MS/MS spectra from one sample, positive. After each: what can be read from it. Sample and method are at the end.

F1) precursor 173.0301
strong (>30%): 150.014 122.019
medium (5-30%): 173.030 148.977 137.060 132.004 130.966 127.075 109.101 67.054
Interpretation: No formula scored well. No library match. RT = 2.6 min

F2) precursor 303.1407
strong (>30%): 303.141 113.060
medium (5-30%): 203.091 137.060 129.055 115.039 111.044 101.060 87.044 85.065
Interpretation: Best ion formula, uncertain: C12H24NaO7+. This ion alone may not settle the call. RT = 2.7 min.
Peak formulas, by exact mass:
- 303.141: C12H24NaO7+ (precursor)
- 203.091: C9H15O5+
- 137.060: C8H9O2+
- 129.055: C6H9O3+
- 115.039: C5H7O3+
- 113.060: C6H9O2+
- 111.044: C6H7O2+
- 101.060: C5H9O2+
- 87.044: C4H7O2+
- 85.065: C5H9O+

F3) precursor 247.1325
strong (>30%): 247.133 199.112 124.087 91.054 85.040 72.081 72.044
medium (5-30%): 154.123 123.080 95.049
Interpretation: Composition C15H19O3+; not identified further. RT = 2.7 min.
Peak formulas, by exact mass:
- 247.133: C15H19O3+ (precursor)
- 199.112: C14H15O+
- 123.080: C8H11O+
- 95.049: C6H7O+
- 91.054: C7H7+

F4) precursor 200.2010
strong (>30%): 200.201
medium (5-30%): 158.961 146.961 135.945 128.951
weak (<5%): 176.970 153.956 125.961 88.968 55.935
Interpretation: Best ion formula, uncertain: C12H26NO+. RT = 2.7 min

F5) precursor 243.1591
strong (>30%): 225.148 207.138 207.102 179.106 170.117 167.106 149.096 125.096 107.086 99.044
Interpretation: Ion C13H23O4+, likely [M+H]+ of C13H22O4; structure open. RT = 2.7 min.
Peak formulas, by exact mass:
- 225.148: C13H21O3+
- 207.138: C13H19O2+
- 179.106: C11H15O2+
- 167.106: C10H15O2+
- 149.096: C10H13O+
- 125.096: C8H13O+
- 107.086: C8H11+
- 99.044: C5H7O2+

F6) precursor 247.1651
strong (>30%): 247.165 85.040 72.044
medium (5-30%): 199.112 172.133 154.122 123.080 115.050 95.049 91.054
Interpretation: Best ion formula, uncertain: C11H23N2O4+. This spectrum alone may not be enough to confirm it. RT = 2.8 min.
Peak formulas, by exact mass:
- 247.165: C11H23N2O4+ (precursor)
- 172.133: C9H18NO2+
- 154.122: C9H16NO+
- 123.080: C8H11O+
- 115.050: C4H7N2O2+
- 95.049: C6H7O+
- 91.054: C7H7+
- 85.040: C3H5N2O+
- 72.044: C3H6NO+

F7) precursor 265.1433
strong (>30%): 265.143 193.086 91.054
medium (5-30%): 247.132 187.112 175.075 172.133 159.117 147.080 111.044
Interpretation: Ion C15H21O4+, likely [M+H]+ of C15H20O4; structure open. RT = 2.8 min.
Peak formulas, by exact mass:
- 265.143: C15H21O4+ (precursor)
- 247.132: C15H19O3+
- 193.086: C11H13O3+
- 187.112: C13H15O+
- 175.075: C11H11O2+
- 159.117: C12H15+
- 147.080: C10H11O+
- 111.044: C6H7O2+
- 91.054: C7H7+

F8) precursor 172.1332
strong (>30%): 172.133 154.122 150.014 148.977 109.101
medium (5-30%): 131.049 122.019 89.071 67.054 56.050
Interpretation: Ion C9H18NO2+, likely [M+H]+ of C9H17NO2; structure open. RT = 2.8 min.
Peak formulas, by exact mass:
- 172.133: C9H18NO2+ (precursor)
- 154.122: C9H16NO+
- 109.101: C8H13+
- 67.054: C5H7+
- 56.050: C3H6N+

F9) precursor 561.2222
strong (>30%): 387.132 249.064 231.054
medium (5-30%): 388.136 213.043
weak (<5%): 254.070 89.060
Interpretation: Ranked ion formulas (unconfirmed): C23H37N4O10S+ (100% of fragment height). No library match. RT = 2.9 min

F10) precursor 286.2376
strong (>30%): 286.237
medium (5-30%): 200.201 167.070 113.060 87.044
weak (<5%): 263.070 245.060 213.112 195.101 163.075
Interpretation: Best ion formula, uncertain: C16H32NO3+. RT = 2.9 min.
Ranked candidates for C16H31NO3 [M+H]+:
- 2-[2-hydroxypentyl(pentyl)amino]ethyl (E)-but-2-enoate, CC=CC(=O)OCCN(CCCCC)CC(O)CCC, p=0.05
- 2-[butyl(2-hydroxyhexyl)amino]ethyl (E)-but-2-enoate, CC=CC(=O)OCCN(CCCC)CC(O)CCCC, p=0.04
- 2-[hexyl(2-hydroxybutyl)amino]ethyl (E)-but-2-enoate, CC=CC(=O)OCCN(CCCCCC)CC(O)CC, p=0.04
- 2-[ethyl(2-hydroxyoctyl)amino]ethyl (E)-but-2-enoate, CC=CC(=O)OCCN(CC)CC(O)CCCCCC, p=0.03
- not listed, p=0.84
Peak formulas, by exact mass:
- 286.237: C16H32NO3+ (precursor)
- 200.201: C12H26NO+
- 113.060: C6H9O2+
- 87.044: C4H7O2+

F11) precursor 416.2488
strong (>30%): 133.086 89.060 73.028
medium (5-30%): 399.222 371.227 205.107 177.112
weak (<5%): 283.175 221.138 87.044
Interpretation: Ion C17H38NO10+, likely [M+NH4]+ of C17H34O10; structure open. Likely class: Carboxylic acids and derivatives. RT = 3.0 min.
Ranked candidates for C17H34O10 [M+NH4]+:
- O=COCCOCCOCCOCCOCCOCCOCCOCCO (in silico), p=0.21
- not listed, p=0.79
Peak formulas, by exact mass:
- 399.222: C17H35O10+
- 371.227: C16H35O9+
- 205.107: C9H17O5+
- 177.112: C8H17O4+
- 133.086: C6H13O3+
- 89.060: C4H9O2+
- 87.044: C4H7O2+
- 73.028: C3H5O2+

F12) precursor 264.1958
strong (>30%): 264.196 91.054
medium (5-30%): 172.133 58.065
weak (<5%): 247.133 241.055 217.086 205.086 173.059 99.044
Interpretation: Ion C16H26NO2+, likely [M]+ of C16H26NO2; structure open. RT = 3.0 min.
Ranked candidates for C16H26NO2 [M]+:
- C[N+](C)(CCCCCCC(=O)O)Cc1ccccc1 (in silico), p=0.09
- CCCCOC(=O)CC[N+](C)(C)Cc1ccccc1 (in silico), p=0.06
- not listed, p=0.85
Peak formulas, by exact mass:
- 264.196: C16H26NO2+ (precursor)
- 172.133: C9H18NO2+
- 99.044: C5H7O2+
- 91.054: C7H7+
- 58.065: C3H8N+

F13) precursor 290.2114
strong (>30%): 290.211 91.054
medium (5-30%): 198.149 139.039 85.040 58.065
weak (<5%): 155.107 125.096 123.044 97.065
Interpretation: Ion C18H28NO2+, likely [M]+ of C18H28NO2; structure open. RT = 3.1 min.
Peak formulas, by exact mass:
- 290.211: C18H28NO2+ (precursor)
- 198.149: C11H20NO2+
- 155.107: C9H15O2+
- 125.096: C8H13O+
- 123.044: C7H7O2+
- 97.065: C6H9O+
- 91.054: C7H7+
- 58.065: C3H8N+

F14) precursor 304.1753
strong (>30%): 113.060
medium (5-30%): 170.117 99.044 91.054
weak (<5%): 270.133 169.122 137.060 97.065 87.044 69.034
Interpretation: Tentatively C=C(C)C(=O)OCCOCCOCCOC(=O)C(=C)C (C14H22O6, [M+NH4]+). RT = 3.2 min.
Ranked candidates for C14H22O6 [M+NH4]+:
- C=C(C)C(=O)OCCOCCOCCOC(=O)C(=C)C, p=0.60
- 9,10-dihydro-(6R,11R,12R,14R)-colletodiol, CC1CC(O)C(O)CCC(=O)OC(C)CC=CC(=O)O1, p=0.03
- 8-[2-(2-methylprop-2-enoyloxy)ethoxy]-8-oxooctanoic acid, C=C(C)C(=O)OCCOC(=O)CCCCCCC(=O)O, p=0.03
- not listed, p=0.34
Peak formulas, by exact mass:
- 270.133: C13H20NO5+
- 170.117: C9H16NO2+
- 169.122: C10H17O2+
- 113.060: C6H9O2+
- 99.044: C5H7O2+
- 91.054: C7H7+
- 87.044: C4H7O2+
- 69.034: C4H5O+

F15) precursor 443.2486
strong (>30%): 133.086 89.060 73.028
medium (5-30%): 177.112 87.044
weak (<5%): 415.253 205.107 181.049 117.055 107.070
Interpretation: Ion C19H39O11+, likely [M+H]+ of C19H38O11; structure open. RT = 3.2 min.
Ranked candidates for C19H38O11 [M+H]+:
- O=COCCOCCOCCOCCOCCOCCOCCOCCOCCO (in silico), p=0.17
- O=C(O)CCOCCOCCOCCOCCOCCOCCOCCOCCO, p=0.05
- not listed, p=0.78
Peak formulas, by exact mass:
- 205.107: C9H17O5+
- 177.112: C8H17O4+
- 133.086: C6H13O3+
- 89.060: C4H9O2+
- 87.044: C4H7O2+
- 73.028: C3H5O2+

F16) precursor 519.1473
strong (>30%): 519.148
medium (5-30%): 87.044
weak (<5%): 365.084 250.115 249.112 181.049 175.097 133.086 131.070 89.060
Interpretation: Tentatively COc1cc(CO)ccc1OC1OC(COC(=O)c2cc(OC)c(O)c(OC)c2)C(O)C(O)C1O or a related isomer (C23H28O12, [M+Na]+). Likely class: Tannins. RT = 3.2 min.
Ranked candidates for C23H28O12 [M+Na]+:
- COc1cc(CO)ccc1OC1OC(COC(=O)c2cc(OC)c(O)c(OC)c2)C(O)C(O)C1O, p=0.34
- COc1cc(C(=O)OCC2OC(Oc3ccc(CCO)cc3O)C(O)C(O)C2O)cc(OC)c1O, p=0.09
- COc1cc(C(=O)OCC2OC(Oc3cc(CCO)ccc3O)C(O)C(O)C2O)cc(OC)c1O, p=0.07
- not listed, p=0.50
Peak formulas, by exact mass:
- 519.148: C23H28NaO12+ (precursor)
- 365.084: C15H18NaO9+
- 249.112: C14H17O4+
- 181.049: C9H9O4+
- 175.097: C8H15O4+
- 133.086: C6H13O3+
- 131.070: C6H11O3+
- 89.060: C4H9O2+
- 87.044: C4H7O2+

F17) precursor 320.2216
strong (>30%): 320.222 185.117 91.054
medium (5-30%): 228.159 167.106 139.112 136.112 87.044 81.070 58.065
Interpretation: Ranked ion formulas (unconfirmed): C19H30NO3+ (92% of fragment height). Under C19H30NO3+: main product ions: 228.159 C12H22NO3+, 185.117 C10H17O3+, 167.106 C10H15O2+, 139.112 C9H15O+, 136.112 C9H14N+, 91.054 C7H7+, 87.044 C4H7O2+, 81.070 C6H9+, 58.065 C3H8N+. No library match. RT = 3.3 min

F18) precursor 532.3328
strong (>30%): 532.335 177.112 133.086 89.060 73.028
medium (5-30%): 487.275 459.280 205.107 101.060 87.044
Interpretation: Best ion formula, uncertain: C23H50NO12+. RT = 3.3 min.
Ranked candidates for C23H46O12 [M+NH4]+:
- CCOC(=O)CCOCCOCCOCCOCCOCCOCCOCCOCCOCCO, p=0.18
- OCCOCCOCCOCCOCCOCCOCCOCCOCCOCCOCC1CO1, p=0.17
- O=CCCOCCOCCOCCOCCOCCOCCOCCOCCOCCOCCO (in silico), p=0.04
- not listed, p=0.61
Peak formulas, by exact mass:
- 532.335: C23H50NO12+ (precursor)
- 487.275: C21H43O12+
- 459.280: C20H43O11+
- 205.107: C9H17O5+
- 177.112: C8H17O4+
- 133.086: C6H13O3+
- 101.060: C5H9O2+
- 89.060: C4H9O2+
- 87.044: C4H7O2+
- 73.028: C3H5O2+

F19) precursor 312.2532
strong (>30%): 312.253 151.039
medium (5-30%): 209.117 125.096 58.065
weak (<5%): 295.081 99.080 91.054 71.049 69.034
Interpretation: Best ion formula, uncertain: C18H34NO3+. RT = 3.3 min

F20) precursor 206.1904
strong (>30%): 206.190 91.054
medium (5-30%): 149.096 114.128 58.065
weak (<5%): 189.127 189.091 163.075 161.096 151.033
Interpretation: Ranked ion formulas (unconfirmed): C14H24N+ (48% of fragment height). If right, neutral C14H23N, [M+H]+. Under C14H24N+: fragments: 114.128 C7H16N+, 91.054 C7H7+, 58.065 C3H8N+. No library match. RT = 3.3 min

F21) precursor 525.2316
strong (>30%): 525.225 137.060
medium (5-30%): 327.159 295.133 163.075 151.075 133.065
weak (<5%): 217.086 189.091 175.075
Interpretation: Fragments with one fitting formula: 137.060 C8H9O2+. Ranked ion formulas (unconfirmed): C25H34N4NaO7+ (100% of fragment height). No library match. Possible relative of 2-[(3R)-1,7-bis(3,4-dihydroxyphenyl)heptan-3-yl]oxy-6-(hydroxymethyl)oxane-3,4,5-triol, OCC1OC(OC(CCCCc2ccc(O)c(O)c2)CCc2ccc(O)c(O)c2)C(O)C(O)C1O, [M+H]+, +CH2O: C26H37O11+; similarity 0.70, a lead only. RT = 3.3 min

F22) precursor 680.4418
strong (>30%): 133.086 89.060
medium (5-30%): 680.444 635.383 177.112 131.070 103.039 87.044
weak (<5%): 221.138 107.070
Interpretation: Ion C30H66NO15+, likely [M+NH4]+ of C30H62O15; structure open. Likely class: Organooxygen compounds. RT = 3.4 min.
Ranked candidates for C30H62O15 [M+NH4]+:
- CCOCCOCCOCCOCCOCCOCCOCCOCCOCCOCCOCCOCCOCCOCCO, p=0.43
- OCCOCCOCCOCCOCCOCCOCCCCOCCOCCOCCOCCOCCOCCOCCO, p=0.17
- not listed, p=0.40
Peak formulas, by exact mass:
- 680.444: C30H66NO15+ (precursor)
- 635.383: C28H59O15+
- 221.138: C10H21O5+
- 177.112: C8H17O4+
- 133.086: C6H13O3+
- 131.070: C6H11O3+
- 103.039: C4H7O3+
- 89.060: C4H9O2+
- 87.044: C4H7O2+

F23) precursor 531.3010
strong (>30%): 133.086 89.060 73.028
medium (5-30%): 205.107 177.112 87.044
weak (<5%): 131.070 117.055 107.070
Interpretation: Best ion formula, uncertain: C23H47O13+. RT = 3.4 min.
Ranked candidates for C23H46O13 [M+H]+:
- O=C(O)CCOCCOCCOCCOCCOCCOCCOCCOCCOCCOCCO, p=0.11
- O=COCCOCCOCCOCCOCCOCCOCCOCCOCCOCCOCCO (in silico), p=0.07
- COC(=O)COCCOCCOCCOCCOCCOCCOCCOCCOCCOCCO, p=0.06
- not listed, p=0.76
Peak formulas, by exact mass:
- 205.107: C9H17O5+
- 177.112: C8H17O4+
- 133.086: C6H13O3+
- 89.060: C4H9O2+
- 87.044: C4H7O2+
- 73.028: C3H5O2+

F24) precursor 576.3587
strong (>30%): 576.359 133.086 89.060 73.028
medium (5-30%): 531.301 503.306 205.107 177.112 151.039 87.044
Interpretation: Best ion formula, uncertain: C25H54NO13+. RT = 3.4 min.
Ranked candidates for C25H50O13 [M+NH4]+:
- CCOC(=O)CCOCCOCCOCCOCCOCCOCCOCCOCCOCCOCCO, p=0.24
- OCCOCCOCCOCCOCCOCCOCCOCCOCCOCCOCCOCC1CO1, p=0.17
- not listed, p=0.59
Peak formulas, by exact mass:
- 576.359: C25H54NO13+ (precursor)
- 531.301: C23H47O13+
- 503.306: C22H47O12+
- 205.107: C9H17O5+
- 177.112: C8H17O4+
- 151.039: C8H7O3+
- 133.086: C6H13O3+
- 89.060: C4H9O2+
- 87.044: C4H7O2+
- 73.028: C3H5O2+

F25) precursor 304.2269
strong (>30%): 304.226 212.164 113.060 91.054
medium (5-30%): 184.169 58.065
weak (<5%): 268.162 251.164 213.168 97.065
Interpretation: Best ion formula, uncertain: C19H30NO2+. A better scan would help confirm this. RT = 3.5 min.
Peak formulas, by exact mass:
- 304.226: C19H30NO2+ (precursor)
- 212.164: C12H22NO2+
- 184.169: C11H22NO+
- 113.060: C6H9O2+
- 97.065: C6H9O+
- 91.054: C7H7+
- 58.065: C3H8N+

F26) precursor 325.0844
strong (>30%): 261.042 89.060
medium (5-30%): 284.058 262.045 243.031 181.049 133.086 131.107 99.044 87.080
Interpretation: Fragments with one fitting formula: 133.086 C6H13O3+, 99.044 C5H7O2+, 89.060 C4H9O2+, 87.080 C5H11O+. Possible markers: 89.060 (polyethylene glycol unit). No formula scored well. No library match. RT = 3.5 min

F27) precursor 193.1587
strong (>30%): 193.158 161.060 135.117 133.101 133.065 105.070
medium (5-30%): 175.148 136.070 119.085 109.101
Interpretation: Composition C13H21O+; not identified further. RT = 3.5 min.
Peak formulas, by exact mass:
- 193.158: C13H21O+ (precursor)
- 175.148: C13H19+
- 135.117: C10H15+
- 133.101: C10H13+
- 119.085: C9H11+
- 109.101: C8H13+
- 105.070: C8H9+

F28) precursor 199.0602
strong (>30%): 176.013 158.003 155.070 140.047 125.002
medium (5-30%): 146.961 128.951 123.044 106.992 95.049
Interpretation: Ion C9H11O5+, likely [M+H]+ of C9H10O5; structure open. RT = 3.6 min

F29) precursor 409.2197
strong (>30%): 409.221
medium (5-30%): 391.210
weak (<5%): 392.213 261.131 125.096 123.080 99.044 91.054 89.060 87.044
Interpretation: Ion C20H34NaO7+, likely [M+Na]+ of C20H34O7; structure open. RT = 3.6 min.
Peak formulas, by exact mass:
- 409.221: C20H34NaO7+ (precursor)
- 391.210: C20H32NaO6+
- 261.131: C10H22NaO6+
- 125.096: C8H13O+
- 123.080: C8H11O+
- 99.044: C5H7O2+
- 91.054: C7H7+
- 89.060: C4H9O2+
- 87.044: C4H7O2+

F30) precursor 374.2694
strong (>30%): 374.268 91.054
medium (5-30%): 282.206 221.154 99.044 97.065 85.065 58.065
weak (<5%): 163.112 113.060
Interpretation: Ranked ion formulas (unconfirmed): C23H36NO3+ (100% of fragment height). If right, neutral C23H35NO3, [M+H]+. Under C23H36NO3+: fragments: 282.206 C16H28NO3+, 221.154 C14H21O2+, 163.112 C11H15O+, 113.060 C6H9O2+, 99.044 C5H7O2+, 97.065 C6H9O+, 91.054 C7H7+, 85.065 C5H9O+, 58.065 C3H8N+. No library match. RT = 3.6 min

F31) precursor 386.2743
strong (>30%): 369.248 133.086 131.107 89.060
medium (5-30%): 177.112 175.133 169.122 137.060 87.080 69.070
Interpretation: Tentatively CCCOCCOCCOCCOCCOCCOCCOCCO (C17H36O8, [M+NH4]+). Likely class: Organooxygen compounds. RT = 3.7 min.
Ranked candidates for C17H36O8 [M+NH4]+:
- CCCOCCOCCOCCOCCOCCOCCOCCO, p=0.62
- CC(C)OCCOCCOCCOCCOCCOCCOCCO, p=0.06
- not listed, p=0.32
Peak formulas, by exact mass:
- 369.248: C17H37O8+
- 177.112: C8H17O4+
- 175.133: C9H19O3+
- 169.122: C10H17O2+
- 137.060: C8H9O2+
- 133.086: C6H13O3+
- 131.107: C7H15O2+
- 89.060: C4H9O2+
- 87.080: C5H11O+
- 69.070: C5H9+

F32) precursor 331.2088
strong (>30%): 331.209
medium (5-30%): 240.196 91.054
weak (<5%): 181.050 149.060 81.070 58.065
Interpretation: Composition C15H32NaO6+; not identified further. This ion alone may not settle the call. RT = 3.7 min

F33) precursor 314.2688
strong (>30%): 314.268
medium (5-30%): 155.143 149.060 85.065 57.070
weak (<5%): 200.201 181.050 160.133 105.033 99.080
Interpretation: Best ion formula, uncertain: C18H36NO3+. RT = 3.7 min.
Peak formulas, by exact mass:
- 314.268: C18H36NO3+ (precursor)
- 200.201: C12H26NO+
- 160.133: C8H18NO2+
- 155.143: C10H19O+
- 105.033: C7H5O+
- 99.080: C6H11O+
- 85.065: C5H9O+
- 57.070: C4H9+

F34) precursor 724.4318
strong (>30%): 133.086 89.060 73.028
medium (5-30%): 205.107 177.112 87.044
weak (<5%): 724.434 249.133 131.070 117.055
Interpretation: Ion C31H66NO17+, likely [M+NH4]+ of C31H62O17; structure open. Likely class: Carboxylic acids and derivatives. RT = 3.8 min.
Ranked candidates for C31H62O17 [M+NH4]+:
- O=C(O)CCOCCOCCOCCOCCOCCOCCOCCOCCOCCOCCOCCOCCOCCOCCO, p=0.15
- O=COCCOCCOCCOCCOCCOCCOCCOCCOCCOCCOCCOCCOCCOCCOCCO (in silico), p=0.10
- COC(=O)COCCOCCOCCOCCOCCOCCOCCOCCOCCOCCOCCOCCOCCOCCO, p=0.08
- not listed, p=0.67
Peak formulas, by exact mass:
- 724.434: C31H66NO17+ (precursor)
- 205.107: C9H17O5+
- 177.112: C8H17O4+
- 133.086: C6H13O3+
- 89.060: C4H9O2+
- 87.044: C4H7O2+
- 73.028: C3H5O2+

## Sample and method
Source given for the study: built environment
MS platform: Q Exactive
Sample: material: plastic surface swab; extract: 50% ethanol; method: C18 positive ESI Q Exactive Plus; surface location: water_fountain; setting: research building
Data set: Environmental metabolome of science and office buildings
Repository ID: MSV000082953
